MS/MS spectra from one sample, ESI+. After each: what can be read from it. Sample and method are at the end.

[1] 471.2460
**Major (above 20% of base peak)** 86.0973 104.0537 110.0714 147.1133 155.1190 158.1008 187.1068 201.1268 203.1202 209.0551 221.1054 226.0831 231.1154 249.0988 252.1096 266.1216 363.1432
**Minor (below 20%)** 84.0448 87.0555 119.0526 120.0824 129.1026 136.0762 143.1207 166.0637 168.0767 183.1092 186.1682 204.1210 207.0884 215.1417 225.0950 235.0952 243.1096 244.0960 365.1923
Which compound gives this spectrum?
Fragments with one fitting formula: 87.0555 C3H7N2O+, 86.0973 C5H12N+, 84.0448 C4H6NO+. tR 1.8 min.

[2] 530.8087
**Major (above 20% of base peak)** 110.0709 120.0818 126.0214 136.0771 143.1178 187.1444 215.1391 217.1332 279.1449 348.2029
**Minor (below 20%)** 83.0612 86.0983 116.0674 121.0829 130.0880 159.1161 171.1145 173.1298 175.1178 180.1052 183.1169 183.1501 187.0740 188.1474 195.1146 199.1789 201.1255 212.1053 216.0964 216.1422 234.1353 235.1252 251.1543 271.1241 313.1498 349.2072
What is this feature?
Fragments with one fitting formula: 130.0880 C6H12NO2+, 120.0818 C8H10N+, 83.0612 C4H7N2+. tR 2.0 min.

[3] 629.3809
**Major (above 20% of base peak)** 187.1118 [C13H15O+] 315.1955 [C20H27O3+] 316.1982
**Minor (below 20%)** 116.0452 147.1019 [C7H15O3+] 147.9848 157.0562 162.0668 173.1355 188.1179 189.1170 195.1185 [C15H15+] 199.1180 209.1296 227.1415 [C16H19O+] 228.1455 249.1506 [C15H21O3+] 269.1889 [C19H25O+] 270.1946 273.1509 [C17H21O3+] 317.2069 318.2193 359.1560 422.3198 490.2863
Best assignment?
Ion formula probably C40H53O6+. This ion alone may not settle the call. tR 3.5 min.

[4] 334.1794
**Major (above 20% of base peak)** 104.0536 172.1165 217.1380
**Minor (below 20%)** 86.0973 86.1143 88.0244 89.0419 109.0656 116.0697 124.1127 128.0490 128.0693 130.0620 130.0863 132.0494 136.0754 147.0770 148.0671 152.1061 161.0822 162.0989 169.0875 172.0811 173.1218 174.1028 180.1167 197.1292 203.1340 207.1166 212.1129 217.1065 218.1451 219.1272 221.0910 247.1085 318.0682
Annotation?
Fragments with one fitting formula: 124.1127 C8H14N+, 116.0697 C5H10NO2+, 86.0973 C5H12N+. tR 1.7 min.

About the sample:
Species: Mus musculus
Acquired on: impact
Sample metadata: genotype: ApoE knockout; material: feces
Data set: ApoE-Knockout Mice Hypoxia Antibiotics
Keywords: Fecal, Mouse, Hypoxia
